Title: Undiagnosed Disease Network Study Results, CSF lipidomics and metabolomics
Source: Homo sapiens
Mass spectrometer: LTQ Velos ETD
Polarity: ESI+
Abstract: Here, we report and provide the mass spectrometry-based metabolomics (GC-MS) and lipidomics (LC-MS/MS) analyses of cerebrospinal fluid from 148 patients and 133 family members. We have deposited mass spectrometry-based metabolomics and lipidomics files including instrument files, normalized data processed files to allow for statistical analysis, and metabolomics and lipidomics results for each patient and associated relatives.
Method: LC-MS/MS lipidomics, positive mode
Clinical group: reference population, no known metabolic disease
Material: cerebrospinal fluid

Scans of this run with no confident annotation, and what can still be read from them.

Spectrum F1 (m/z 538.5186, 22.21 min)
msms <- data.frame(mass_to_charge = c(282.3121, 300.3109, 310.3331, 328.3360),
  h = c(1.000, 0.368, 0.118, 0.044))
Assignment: Best ion formula, uncertain: C34H68NO3+. This scan alone may not settle the call. Much of the strong signal is not assigned to this ion.

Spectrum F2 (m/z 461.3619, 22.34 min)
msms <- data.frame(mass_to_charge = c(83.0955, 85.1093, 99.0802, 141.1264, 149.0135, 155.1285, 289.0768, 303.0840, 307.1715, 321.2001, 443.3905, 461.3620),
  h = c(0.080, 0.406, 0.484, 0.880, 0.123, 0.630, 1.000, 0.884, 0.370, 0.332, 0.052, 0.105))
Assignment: Ion formula C29H49O4+; adduct and structure open. This scan alone may not settle the call. Much of the strong signal is not assigned to this ion.

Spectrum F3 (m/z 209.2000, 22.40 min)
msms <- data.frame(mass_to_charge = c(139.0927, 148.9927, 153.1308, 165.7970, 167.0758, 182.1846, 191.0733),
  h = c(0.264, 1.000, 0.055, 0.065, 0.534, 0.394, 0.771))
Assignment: Best ion formula, uncertain: C13H25N2+. This scan alone may not settle the call. Much of the strong signal is not assigned to this ion.

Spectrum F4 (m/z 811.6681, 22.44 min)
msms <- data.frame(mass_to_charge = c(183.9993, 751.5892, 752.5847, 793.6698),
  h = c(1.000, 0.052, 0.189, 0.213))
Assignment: Best ion formula, uncertain: C47H92N2O6P+. This scan alone may not settle the call.

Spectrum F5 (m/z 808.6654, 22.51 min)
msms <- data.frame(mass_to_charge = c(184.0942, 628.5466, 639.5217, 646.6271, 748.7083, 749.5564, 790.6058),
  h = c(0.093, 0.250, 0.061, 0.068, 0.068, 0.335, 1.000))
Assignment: Best ion formula, uncertain: C48H90NO8+. Much of the strong signal is not assigned to this ion.

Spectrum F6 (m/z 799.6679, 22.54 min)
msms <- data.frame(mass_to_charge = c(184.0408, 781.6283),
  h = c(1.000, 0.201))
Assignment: C46H92N2O6P+; most likely C46H91N2O6P as [M+H]+. No structure assigned. This scan alone may not settle the call.

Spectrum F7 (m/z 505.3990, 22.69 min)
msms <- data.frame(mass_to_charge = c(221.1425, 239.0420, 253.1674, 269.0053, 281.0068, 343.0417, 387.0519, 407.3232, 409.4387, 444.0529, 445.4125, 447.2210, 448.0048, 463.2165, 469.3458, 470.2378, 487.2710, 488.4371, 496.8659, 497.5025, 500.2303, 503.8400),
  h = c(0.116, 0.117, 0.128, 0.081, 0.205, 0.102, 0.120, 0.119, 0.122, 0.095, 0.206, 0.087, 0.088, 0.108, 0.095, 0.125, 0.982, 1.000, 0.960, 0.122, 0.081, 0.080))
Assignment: Best ion formula, uncertain: C30H53N2O4+. This scan alone may not settle the call. Much of the strong signal is not assigned to this ion.

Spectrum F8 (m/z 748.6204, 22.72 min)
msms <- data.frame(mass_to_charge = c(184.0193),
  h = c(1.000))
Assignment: Best ion formula, uncertain: C42H87NO7P+. This scan alone may not settle the call. Much of the strong signal is not assigned to this ion.

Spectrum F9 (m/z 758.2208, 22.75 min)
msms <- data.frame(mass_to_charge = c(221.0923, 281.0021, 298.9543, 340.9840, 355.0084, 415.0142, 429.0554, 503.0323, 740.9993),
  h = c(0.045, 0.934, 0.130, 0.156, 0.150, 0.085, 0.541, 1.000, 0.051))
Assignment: Reads as siloxane background ion. This scan alone may not settle the call.

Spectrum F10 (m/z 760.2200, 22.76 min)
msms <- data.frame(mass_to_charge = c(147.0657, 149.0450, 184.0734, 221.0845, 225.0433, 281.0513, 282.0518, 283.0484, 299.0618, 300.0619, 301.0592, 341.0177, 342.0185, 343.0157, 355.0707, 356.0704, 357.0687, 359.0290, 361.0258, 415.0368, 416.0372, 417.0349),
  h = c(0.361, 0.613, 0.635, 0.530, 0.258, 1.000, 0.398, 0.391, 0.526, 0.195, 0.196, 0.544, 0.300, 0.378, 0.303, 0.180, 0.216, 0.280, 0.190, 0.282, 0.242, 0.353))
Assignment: Small ions: 149.0450 C5H9O5+, 147.0657 C6H11O4+.

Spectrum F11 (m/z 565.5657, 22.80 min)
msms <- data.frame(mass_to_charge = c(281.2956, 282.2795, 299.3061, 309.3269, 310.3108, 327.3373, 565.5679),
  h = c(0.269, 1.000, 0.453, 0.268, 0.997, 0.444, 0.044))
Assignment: [M+H]+ of C36H72N2O2; probably N-[2-(hexadecanoylamino)ethyl]octadecanamide, CCCCCCCCCCCCCCCCCC(=O)NCCNC(=O)CCCCCCCCCCCCCCC or a near isomer. Class: Fatty Acyls.
Peak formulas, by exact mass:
  m/z 565.5679 C36H73N2O2+ (precursor)
  m/z 327.3373 C20H43N2O+
  m/z 310.3108 C20H40NO+
  m/z 309.3269 C20H41N2+
  m/z 299.3061 C18H39N2O+
  m/z 282.2795 C18H36NO+
  m/z 281.2956 C18H37N2+
Structure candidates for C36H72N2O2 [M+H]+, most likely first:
  0.73 N-[2-(hexadecanoylamino)ethyl]octadecanamide, CCCCCCCCCCCCCCCCCC(=O)NCCNC(=O)CCCCCCCCCCCCCCC
  0.27 none of these

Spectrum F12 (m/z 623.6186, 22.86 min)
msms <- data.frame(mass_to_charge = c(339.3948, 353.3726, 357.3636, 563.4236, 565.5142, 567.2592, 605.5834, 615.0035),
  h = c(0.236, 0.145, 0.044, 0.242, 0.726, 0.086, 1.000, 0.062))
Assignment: Reads as inorganic or metal-containing ion. This scan alone may not settle the call.

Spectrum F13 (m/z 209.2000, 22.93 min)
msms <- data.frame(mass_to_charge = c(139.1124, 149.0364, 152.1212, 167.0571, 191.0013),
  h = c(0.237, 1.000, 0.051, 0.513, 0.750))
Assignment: Best ion formula, uncertain: C13H25N2+. This scan alone may not settle the call. Much of the strong signal is not assigned to this ion.

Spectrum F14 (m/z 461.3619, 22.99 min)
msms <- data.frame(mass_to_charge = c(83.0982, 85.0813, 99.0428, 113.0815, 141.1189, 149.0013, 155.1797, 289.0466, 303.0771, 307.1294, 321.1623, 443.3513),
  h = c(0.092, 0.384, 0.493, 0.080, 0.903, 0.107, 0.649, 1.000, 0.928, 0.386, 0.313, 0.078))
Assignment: Ion formula C29H49O4+; adduct and structure open. This scan alone may not settle the call. Much of the strong signal is not assigned to this ion.

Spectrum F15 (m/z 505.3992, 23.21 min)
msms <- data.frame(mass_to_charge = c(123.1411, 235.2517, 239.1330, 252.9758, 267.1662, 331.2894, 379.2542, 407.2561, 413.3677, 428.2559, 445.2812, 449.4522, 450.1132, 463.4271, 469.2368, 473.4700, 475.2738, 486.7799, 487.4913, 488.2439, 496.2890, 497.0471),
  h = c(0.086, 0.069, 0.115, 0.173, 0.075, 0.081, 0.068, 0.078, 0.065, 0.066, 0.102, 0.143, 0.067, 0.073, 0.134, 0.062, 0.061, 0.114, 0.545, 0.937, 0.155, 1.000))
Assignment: Best ion formula, uncertain: C30H53N2O4+. This scan alone may not settle the call.

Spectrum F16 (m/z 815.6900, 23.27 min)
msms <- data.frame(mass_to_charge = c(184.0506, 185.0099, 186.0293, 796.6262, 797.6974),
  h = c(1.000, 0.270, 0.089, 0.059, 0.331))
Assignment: A weak lead: SM 42:2;O2, C47H93N2O6P, [M+H]+. What was isolated is the M+2 isotope of that ion.

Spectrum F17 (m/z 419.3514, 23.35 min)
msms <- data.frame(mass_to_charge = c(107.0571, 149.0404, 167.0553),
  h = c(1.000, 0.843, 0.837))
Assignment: Best ion formula, uncertain: C27H47O3+. This scan alone may not settle the call. Much of the strong signal is not assigned to this ion.

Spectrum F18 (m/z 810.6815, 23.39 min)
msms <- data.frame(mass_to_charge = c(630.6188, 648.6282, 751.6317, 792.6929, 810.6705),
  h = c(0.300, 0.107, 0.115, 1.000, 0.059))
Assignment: Best ion formula, uncertain: C48H92NO8+. This scan alone may not settle the call. Much of the strong signal is not assigned to this ion.

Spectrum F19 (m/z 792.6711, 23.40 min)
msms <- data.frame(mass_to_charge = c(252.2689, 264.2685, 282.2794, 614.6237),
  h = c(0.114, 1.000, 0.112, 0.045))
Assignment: Probably HexCer 42:2;O2, C48H91NO8, as [M+H-H2O]+.
Peak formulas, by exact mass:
  m/z 614.6237 C42H80NO+
  m/z 282.2794 C18H36NO+
  m/z 264.2685 C18H34N+
  m/z 252.2689 C17H34N+

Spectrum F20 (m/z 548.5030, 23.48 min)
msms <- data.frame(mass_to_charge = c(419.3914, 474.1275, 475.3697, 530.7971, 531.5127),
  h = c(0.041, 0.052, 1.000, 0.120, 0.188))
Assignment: Ion formula C35H66NO3+; adduct and structure open. This scan alone may not settle the call. Much of the strong signal is not assigned to this ion.

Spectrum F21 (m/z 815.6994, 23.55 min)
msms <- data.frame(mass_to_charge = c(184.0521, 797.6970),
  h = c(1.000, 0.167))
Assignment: Best ion formula, uncertain: C47H96N2O6P+.

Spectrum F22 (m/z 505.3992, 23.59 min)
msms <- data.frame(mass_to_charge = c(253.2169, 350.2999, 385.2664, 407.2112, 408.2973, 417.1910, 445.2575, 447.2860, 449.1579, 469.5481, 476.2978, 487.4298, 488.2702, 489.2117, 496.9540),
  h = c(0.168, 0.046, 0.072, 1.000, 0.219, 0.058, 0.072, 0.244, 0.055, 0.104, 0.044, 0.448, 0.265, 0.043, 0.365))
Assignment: Best ion formula, uncertain: C30H53N2O4+. This scan alone may not settle the call. Much of the strong signal is not assigned to this ion.
